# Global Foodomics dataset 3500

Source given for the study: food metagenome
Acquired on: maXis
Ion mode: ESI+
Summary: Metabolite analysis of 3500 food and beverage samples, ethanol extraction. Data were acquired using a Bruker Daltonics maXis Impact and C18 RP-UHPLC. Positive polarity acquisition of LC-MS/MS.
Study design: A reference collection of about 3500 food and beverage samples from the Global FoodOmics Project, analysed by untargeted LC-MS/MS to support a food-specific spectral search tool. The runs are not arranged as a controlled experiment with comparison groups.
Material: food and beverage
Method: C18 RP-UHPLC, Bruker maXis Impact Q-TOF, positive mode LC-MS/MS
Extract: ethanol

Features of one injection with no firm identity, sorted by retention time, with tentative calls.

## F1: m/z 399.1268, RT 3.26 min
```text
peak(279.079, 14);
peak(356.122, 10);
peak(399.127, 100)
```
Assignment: Losses from the precursor: HNCO to 356.122. [M+Na]+ of C17H20N4O6; best candidate, uncertain: Riboflavin, Cc1cc2nc3c(=O)[nH]c(=O)nc-3n(CC(O)C(O)C(O)CO)c2cc1C. This scan alone may not settle the call.
Ranked candidates for C17H20N4O6 [M+Na]+: 60% Riboflavin, Cc1cc2nc3c(=O)[nH]c(=O)nc-3n(CC(O)C(O)C(O)CO)c2cc1C; 3% Cc1ccc2c(nc3c(=O)[nH]c(=O)nc-3n2CC(O)C(O)C(O)CO)c1C; 37% something else

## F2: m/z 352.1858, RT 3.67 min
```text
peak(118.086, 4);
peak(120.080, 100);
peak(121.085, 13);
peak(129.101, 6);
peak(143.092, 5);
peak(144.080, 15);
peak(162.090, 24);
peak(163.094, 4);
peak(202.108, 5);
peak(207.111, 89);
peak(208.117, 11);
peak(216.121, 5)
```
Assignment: Peaks explained: 207.111 C11H15N2O2+, 120.080 C8H10N+. [M+H]+ of C17H25N3O5; probably Ser-Phe-Val, CC(C)C(NC(=O)C(Cc1ccccc1)NC(=O)C(N)CO)C(=O)O or a near isomer.
Ranked candidates for C17H25N3O5 [M+H]+: 72% Ser-Phe-Val, CC(C)C(NC(=O)C(Cc1ccccc1)NC(=O)C(N)CO)C(=O)O; 3% Phe-Ser-Val, CC(C)C(NC(=O)C(CO)NC(=O)C(N)Cc1ccccc1)C(=O)O; 25% something else

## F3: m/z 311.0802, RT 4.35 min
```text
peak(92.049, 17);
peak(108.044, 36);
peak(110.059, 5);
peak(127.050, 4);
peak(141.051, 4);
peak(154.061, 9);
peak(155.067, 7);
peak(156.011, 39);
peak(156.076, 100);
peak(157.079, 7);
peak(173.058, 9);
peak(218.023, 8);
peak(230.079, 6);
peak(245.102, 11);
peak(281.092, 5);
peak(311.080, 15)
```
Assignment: [M+H]+ of C12H14N4O4S, probably Sulfadimethoxine, COc1cc(NS(=O)(=O)c2ccc(N)cc2)nc(OC)n1.
Ranked candidates for C12H14N4O4S [M+H]+: 79% Sulfadimethoxine, COc1cc(NS(=O)(=O)c2ccc(N)cc2)nc(OC)n1; 9% sulphamoprine, COc1cc(OC)nc(NS(=O)(=O)c2ccc(N)cc2)n1; 5% Sulfadoxine, COc1ncnc(NS(=O)(=O)c2ccc(N)cc2)c1OC; 7% something else

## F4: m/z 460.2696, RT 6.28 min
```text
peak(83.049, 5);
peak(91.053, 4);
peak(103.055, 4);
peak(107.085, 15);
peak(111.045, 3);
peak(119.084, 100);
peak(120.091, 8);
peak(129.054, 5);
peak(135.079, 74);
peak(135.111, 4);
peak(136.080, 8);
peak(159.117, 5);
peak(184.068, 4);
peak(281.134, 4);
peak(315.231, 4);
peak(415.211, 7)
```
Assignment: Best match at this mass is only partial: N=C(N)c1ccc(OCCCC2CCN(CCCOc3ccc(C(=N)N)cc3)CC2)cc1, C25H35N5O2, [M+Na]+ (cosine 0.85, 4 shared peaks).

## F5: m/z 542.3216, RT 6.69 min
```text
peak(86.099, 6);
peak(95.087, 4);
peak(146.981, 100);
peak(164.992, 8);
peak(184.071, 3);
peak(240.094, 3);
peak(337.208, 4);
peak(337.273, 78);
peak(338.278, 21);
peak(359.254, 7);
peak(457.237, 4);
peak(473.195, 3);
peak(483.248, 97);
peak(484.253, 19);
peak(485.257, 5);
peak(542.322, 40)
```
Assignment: Losses from the precursor: C3H9N to 483.248. Assigned ions: 483.248 C23H41NaO7P+, 337.273 C21H37O3+, 164.992 C2H7NaO5P+, 146.981 C2H5NaO4P+. C26H50NNaO7P+; most likely C26H50NO7P as [M+Na]+. No structure assigned.

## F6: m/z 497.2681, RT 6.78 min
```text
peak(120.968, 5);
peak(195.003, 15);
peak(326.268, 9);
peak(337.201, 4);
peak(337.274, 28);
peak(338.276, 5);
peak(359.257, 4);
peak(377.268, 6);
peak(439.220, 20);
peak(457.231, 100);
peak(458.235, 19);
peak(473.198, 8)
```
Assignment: Ion formula probably C24H43NaO7P+. This ion alone may not settle the call.

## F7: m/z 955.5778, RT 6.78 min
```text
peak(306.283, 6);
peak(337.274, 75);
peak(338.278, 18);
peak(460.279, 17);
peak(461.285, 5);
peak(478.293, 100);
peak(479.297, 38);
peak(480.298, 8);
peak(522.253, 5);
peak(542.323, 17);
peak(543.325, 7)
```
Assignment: Ion formula probably C46H89N2O14P2+.

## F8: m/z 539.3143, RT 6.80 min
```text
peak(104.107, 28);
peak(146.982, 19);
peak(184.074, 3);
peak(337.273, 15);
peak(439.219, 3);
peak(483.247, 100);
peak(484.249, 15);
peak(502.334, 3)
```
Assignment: Losses from the precursor: C4H8 to 483.247. Fragments with one fitting formula: 104.107 C5H14NO+.
